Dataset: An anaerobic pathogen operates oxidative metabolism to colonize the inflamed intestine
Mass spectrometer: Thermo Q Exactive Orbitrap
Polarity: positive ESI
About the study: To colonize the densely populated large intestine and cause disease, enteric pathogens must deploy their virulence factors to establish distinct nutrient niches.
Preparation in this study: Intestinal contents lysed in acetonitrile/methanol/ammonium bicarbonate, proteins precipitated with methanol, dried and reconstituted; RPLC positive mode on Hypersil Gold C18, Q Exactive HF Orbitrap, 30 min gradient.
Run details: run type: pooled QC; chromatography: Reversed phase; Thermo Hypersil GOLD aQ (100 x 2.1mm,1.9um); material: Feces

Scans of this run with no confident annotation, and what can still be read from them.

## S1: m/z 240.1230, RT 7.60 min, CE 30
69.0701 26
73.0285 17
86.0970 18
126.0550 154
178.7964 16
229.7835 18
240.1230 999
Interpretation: Best ion formula, uncertain: C12H18NO4+. Confidence 0.74.
Peak assignments: 240.1230 = C12H18NO4+ precursor; 126.0550 = C6H8NO2+; 86.0970 = C5H12N+; 73.0285 = C3H5O2+; 69.0701 = C5H9+

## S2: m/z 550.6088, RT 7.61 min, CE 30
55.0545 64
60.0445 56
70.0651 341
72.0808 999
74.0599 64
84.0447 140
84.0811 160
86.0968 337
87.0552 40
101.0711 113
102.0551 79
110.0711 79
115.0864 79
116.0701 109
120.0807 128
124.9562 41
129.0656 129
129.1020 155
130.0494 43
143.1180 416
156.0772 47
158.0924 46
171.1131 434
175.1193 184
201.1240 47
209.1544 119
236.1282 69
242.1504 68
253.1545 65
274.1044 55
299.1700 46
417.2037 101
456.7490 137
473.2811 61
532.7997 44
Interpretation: Fragments with one fitting formula: 171.1131 C8H15N2O2+, 143.1180 C7H15N2O+, 129.1020 C6H13N2O+, 129.0656 C5H9N2O2+, 120.0807 C8H10N+, 115.0864 C5H11N2O+, 110.0711 C5H8N3+, 102.0551 C4H8NO2+, 101.0711 C4H9N2O+, 86.0968 C5H12N+, 84.0811 C5H10N+, 84.0447 C4H6NO+, 74.0599 C3H8NO+, 72.0808 C4H10N+, 70.0651 C4H8N+, 60.0445 C2H6NO+, 55.0545 C4H7+.

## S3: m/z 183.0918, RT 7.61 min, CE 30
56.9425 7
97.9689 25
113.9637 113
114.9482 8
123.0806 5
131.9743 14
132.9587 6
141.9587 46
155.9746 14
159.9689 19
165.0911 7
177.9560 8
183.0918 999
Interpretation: Best ion formula, uncertain: C12H11N2+. The call may need more than this one scan.

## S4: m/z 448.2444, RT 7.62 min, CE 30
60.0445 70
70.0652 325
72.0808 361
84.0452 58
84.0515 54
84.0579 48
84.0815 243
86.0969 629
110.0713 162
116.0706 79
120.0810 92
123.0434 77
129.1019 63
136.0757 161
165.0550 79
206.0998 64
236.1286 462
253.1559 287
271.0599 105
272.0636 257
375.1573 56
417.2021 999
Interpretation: Mass differences fit CH5N to 417.2021. Fragments with one fitting formula: 136.0757 C8H10NO+, 129.1019 C6H13N2O+, 120.0810 C8H10N+, 116.0706 C5H10NO2+, 110.0713 C5H8N3+, 86.0969 C5H12N+, 72.0808 C4H10N+, 70.0652 C4H8N+, 60.0445 C2H6NO+.

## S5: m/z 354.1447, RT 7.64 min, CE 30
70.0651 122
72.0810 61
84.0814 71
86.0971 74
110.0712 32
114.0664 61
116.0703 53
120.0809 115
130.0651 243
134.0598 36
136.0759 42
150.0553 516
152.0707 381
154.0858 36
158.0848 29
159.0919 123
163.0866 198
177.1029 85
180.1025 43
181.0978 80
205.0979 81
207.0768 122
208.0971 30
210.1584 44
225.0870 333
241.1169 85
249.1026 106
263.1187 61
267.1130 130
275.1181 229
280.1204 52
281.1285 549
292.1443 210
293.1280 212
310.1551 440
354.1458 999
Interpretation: C19H20N3O4+; most likely C19H19N3O4 as [M+H]+. No structure assigned. Confidence 0.85.
Peak assignments: 354.1458 = C19H20N3O4+ precursor; 310.1551 = C18H20N3O2+ (loss of CO2); 293.1280 = C18H17N2O2+ (loss of CH3NO2); 292.1443 = C18H18N3O+ (loss of CH2O3); 281.1285 = C17H17N2O2+ (loss of C2H3NO2); 275.1181 = C18H15N2O+ (loss of CH5NO3); 267.1130 = C16H15N2O2+ (loss of C3H5NO2); 263.1187 = C17H15N2O+ (loss of C2H5NO3); 249.1026 = C16H13N2O+; 225.0870 = C10H13N2O4+; 208.0971 = C11H14NO3+; 207.0768 = C10H11N2O3+; 205.0979 = C11H13N2O2+; 181.0978 = C9H13N2O2+; 180.1025 = C10H14NO2+; 177.1029 = C10H13N2O+; 163.0866 = C9H11N2O+; 159.0919 = C10H11N2+; 154.0858 = C8H12NO2+; 152.0707 = C8H10NO2+; 150.0553 = C8H8NO2+; 136.0759 = C8H10NO+; 134.0598 = C8H8NO+; 130.0651 = C9H8N+; 120.0809 = C8H10N+; 116.0703 = C5H10NO2+; 114.0664 = C4H8N3O+; 110.0712 = C5H8N3+; 86.0971 = C5H12N+; 84.0814 = C5H10N+; 72.0810 = C4H10N+; 70.0651 = C4H8N+
Candidates for C19H19N3O4 [M+H]+, with the chance of each: 0.36 Cc1ncc(CO)c(C2NC(C(=O)O)Cc3c2[nH]c2ccccc32)c1O; 0.09 Cc1ncc(CO)c(C=NC(Cc2c[nH]c3ccccc23)C(=O)O)c1O; 0.03 O=C(O)C1=CC(=CC=NC(Cc2c[nH]c3ccccc23)C(=O)O)CCN1; 0.52 other

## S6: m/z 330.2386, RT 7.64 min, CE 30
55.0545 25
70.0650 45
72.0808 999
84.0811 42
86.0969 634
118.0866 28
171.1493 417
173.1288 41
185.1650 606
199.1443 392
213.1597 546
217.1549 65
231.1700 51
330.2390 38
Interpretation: Tentatively Val-Val-Ile, CCC(C)C(NC(=O)C(NC(=O)C(N)C(C)C)C(C)C)C(=O)O or a related isomer (C16H31N3O4, [M+H]+). Class: Polypeptides. Confidence 0.53.
Peak assignments: 330.2390 = C16H32N3O4+ precursor; 231.1700 = C11H23N2O3+ (loss of C5H9NO); 217.1549 = C10H21N2O3+; 213.1597 = C11H21N2O2+; 199.1443 = C10H19N2O2+; 185.1650 = C10H21N2O+; 173.1288 = C8H17N2O2+; 171.1493 = C9H19N2O+; 86.0969 = C5H12N+; 84.0811 = C5H10N+; 72.0808 = C4H10N+; 70.0650 = C4H8N+
Candidates for C16H31N3O4 [M+H]+, with the chance of each: 0.21 Val-Val-Ile, CCC(C)C(NC(=O)C(NC(=O)C(N)C(C)C)C(C)C)C(=O)O; 0.13 Val-Ile-Val, CCC(C)C(NC(=O)C(N)C(C)C)C(=O)NC(C(=O)O)C(C)C; 0.66 other

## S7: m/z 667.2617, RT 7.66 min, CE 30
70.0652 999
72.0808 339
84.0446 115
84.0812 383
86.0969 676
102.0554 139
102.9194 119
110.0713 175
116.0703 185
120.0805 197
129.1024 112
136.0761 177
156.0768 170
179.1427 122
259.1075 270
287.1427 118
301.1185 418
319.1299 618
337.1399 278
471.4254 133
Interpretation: Fragments with one fitting formula: 156.0768 C6H10N3O2+, 136.0761 C8H10NO+, 129.1024 C6H13N2O+, 120.0805 C8H10N+, 116.0703 C5H10NO2+, 110.0713 C5H8N3+, 102.0554 C4H8NO2+, 86.0969 C5H12N+, 84.0812 C5H10N+, 84.0446 C4H6NO+, 72.0808 C4H10N+, 70.0652 C4H8N+.

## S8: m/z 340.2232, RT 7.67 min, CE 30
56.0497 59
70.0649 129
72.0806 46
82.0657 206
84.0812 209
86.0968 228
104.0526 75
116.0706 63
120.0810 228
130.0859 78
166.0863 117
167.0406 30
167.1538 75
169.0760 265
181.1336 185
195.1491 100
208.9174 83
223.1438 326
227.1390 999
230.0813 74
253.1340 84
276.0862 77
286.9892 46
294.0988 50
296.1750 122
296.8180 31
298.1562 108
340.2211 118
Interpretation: C17H30N3O4+; most likely C17H29N3O4 as [M+H]+. No structure assigned. Class: Carboxylic acids and derivatives. Confidence 0.83.
Peak assignments: 340.2211 = C17H30N3O4+ precursor; 227.1390 = C11H19N2O3+; 223.1438 = C12H19N2O2+; 195.1491 = C11H19N2O+; 181.1336 = C10H17N2O+; 169.0760 = C11H9N2+; 167.1538 = C10H19N2+; 166.0863 = C9H12NO2+; 130.0859 = C6H12NO2+; 120.0810 = C8H10N+; 116.0706 = C5H10NO2+; 86.0968 = C5H12N+; 84.0812 = C5H10N+; 82.0657 = C5H8N+; 72.0806 = C4H10N+; 70.0649 = C4H8N+; 56.0497 = C3H6N+

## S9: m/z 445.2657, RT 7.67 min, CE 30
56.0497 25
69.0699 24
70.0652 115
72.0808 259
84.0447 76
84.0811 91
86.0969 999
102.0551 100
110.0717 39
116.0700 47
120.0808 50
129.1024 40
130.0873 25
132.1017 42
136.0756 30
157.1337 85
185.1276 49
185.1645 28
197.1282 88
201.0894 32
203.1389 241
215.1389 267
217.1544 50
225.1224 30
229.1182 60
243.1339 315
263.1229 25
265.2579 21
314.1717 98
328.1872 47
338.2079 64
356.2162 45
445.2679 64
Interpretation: Fragments with one fitting formula: 157.1337 C8H17N2O+, 120.0808 C8H10N+, 102.0551 C4H8NO2+, 86.0969 C5H12N+, 84.0811 C5H10N+, 84.0447 C4H6NO+, 72.0808 C4H10N+, 70.0652 C4H8N+.

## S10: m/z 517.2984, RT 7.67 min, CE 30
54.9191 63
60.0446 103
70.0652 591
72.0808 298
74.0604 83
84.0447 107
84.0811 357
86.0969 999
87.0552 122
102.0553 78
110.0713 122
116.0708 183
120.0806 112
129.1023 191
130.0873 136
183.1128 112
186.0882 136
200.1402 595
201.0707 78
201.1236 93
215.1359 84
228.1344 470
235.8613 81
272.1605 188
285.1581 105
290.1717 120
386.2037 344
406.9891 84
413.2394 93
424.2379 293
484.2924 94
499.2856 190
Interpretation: Best ion formula, uncertain: C22H41N6O8+. Confidence 0.69.
Peak assignments: 413.2394 = C19H33N4O6+; 386.2037 = C16H28N5O6+; 290.1717 = C12H24N3O5+; 285.1581 = C14H23NO5+•; 272.1605 = C12H22N3O4+; 228.1344 = C10H18N3O3+; 201.1236 = C9H17N2O3+; 200.1402 = C9H18N3O2+; 186.0882 = C7H12N3O3+; 183.1128 = C9H15N2O2+; 130.0873 = C6H12NO2+; 129.1023 = C6H13N2O+; 120.0806 = C8H10N+; 116.0708 = C5H10NO2+; 110.0713 = C5H8N3+; 102.0553 = C4H8NO2+; 87.0552 = C3H7N2O+; 86.0969 = C5H12N+; 84.0811 = C5H10N+; 84.0447 = C4H6NO+; 74.0604 = C3H8NO+; 72.0808 = C4H10N+; 70.0652 = C4H8N+; 60.0446 = C2H6NO+

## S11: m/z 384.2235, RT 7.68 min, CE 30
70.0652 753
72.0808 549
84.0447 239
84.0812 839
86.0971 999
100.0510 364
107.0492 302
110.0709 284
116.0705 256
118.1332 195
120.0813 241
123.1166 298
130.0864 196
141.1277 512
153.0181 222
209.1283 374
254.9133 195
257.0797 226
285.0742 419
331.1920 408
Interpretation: Fragments with one fitting formula: 141.1277 C9H17O+, 130.0864 C6H12NO2+, 123.1166 C9H15+, 120.0813 C8H10N+, 116.0705 C5H10NO2+, 110.0709 C5H8N3+, 107.0492 C7H7O+, 100.0510 C3H6N3O+, 84.0812 C5H10N+, 84.0447 C4H6NO+, 72.0808 C4H10N+, 70.0652 C4H8N+.

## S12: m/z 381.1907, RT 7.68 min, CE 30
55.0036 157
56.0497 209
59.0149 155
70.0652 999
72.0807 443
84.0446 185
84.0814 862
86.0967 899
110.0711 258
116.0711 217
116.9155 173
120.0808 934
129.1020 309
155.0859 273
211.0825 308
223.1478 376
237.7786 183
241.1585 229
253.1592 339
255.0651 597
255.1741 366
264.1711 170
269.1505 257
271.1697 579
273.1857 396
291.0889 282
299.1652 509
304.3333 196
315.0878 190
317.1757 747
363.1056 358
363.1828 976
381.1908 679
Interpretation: Mass differences fit CH2O2 + H2O to 317.1757. Fragments with one fitting formula: 155.0859 C12H11+, 129.1020 C6H13N2O+, 120.0808 C8H10N+, 116.0711 C5H10NO2+, 110.0711 C5H8N3+, 86.0967 C5H12N+, 84.0814 C5H10N+, 84.0446 C4H6NO+, 72.0807 C4H10N+, 70.0652 C4H8N+, 56.0497 C3H6N+.

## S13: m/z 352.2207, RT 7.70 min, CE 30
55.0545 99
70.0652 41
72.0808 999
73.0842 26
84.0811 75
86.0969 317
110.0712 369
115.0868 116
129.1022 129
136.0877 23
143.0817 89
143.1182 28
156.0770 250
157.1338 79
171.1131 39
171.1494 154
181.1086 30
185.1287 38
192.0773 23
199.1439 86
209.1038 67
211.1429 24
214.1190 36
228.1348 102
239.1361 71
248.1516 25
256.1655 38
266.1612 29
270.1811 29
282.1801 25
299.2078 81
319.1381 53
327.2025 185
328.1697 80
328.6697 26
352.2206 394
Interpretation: Tentatively Val-Leu-Val, CC(C)CC(NC(=O)C(N)C(C)C)C(=O)NC(C(=O)O)C(C)C or a related isomer (C16H31N3O4, [M+Na]+). This ion alone may not settle the call. Confidence 0.51.
Peak assignments: 352.2206 = C16H31N3NaO4+ precursor; 239.1361 = C10H20N2NaO3+; 228.1348 = C10H18N3O3+; 199.1439 = C10H19N2O2+; 171.1494 = C9H19N2O+; 157.1338 = C8H17N2O+; 156.0770 = C6H10N3O2+; 143.0817 = C6H11N2O2+; 129.1022 = C6H13N2O+; 115.0868 = C5H11N2O+; 110.0712 = C5H8N3+; 86.0969 = C5H12N+; 84.0811 = C5H10N+; 72.0808 = C4H10N+; 70.0652 = C4H8N+; 55.0545 = C4H7+

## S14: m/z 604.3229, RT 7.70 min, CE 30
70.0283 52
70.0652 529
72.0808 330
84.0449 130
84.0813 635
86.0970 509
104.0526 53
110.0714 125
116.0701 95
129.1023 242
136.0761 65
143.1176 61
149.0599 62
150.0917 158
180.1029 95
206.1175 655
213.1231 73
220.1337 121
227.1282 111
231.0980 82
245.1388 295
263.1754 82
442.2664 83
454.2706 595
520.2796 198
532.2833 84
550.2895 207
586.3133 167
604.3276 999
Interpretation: Mass differences fit H2O to 586.3133. Formula candidates: C31H46N3O9+ (score 0.71, explains 91%). If right, neutral C31H45N3O9, [M+H]+. Assuming C31H46N3O9+: main product ions: 586.3133 C31H44N3O8+, 520.2796 C30H38N3O5+, 454.2706 C26H36N3O4+, 263.1754 C15H23N2O2+, 245.1388 C12H21O5+, 231.0980 C9H15N2O5+, 227.1282 C12H19O4+, 220.1337 C13H18NO2+, 213.1231 C10H17N2O3+, 206.1175 C12H16NO2+, 180.1029 C10H14NO2+, 150.0917 C9H12NO+, 149.0599 C9H9O2+, 143.1176 C7H15N2O+, 136.0761 C8H10NO+, 129.1023 C6H13N2O+, 116.0701 C5H10NO2+, 110.0714 C5H8N3+, 86.0970 C5H12N+, 84.0813 C5H10N+, 84.0449 C4H6NO+, 72.0808 C4H10N+, 70.0652 C4H8N+, 70.0283 C3H4NO+.

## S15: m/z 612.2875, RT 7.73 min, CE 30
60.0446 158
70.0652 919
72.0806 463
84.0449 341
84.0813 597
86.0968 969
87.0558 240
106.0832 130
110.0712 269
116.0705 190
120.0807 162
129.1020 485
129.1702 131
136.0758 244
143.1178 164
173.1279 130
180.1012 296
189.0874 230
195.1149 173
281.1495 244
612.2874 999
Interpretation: Fragments with one fitting formula: 143.1178 C7H15N2O+, 136.0758 C8H10NO+, 129.1020 C6H13N2O+, 120.0807 C8H10N+, 116.0705 C5H10NO2+, 110.0712 C5H8N3+, 87.0558 C3H7N2O+, 86.0968 C5H12N+, 84.0813 C5H10N+, 84.0449 C4H6NO+, 72.0806 C4H10N+, 70.0652 C4H8N+, 60.0446 C2H6NO+.
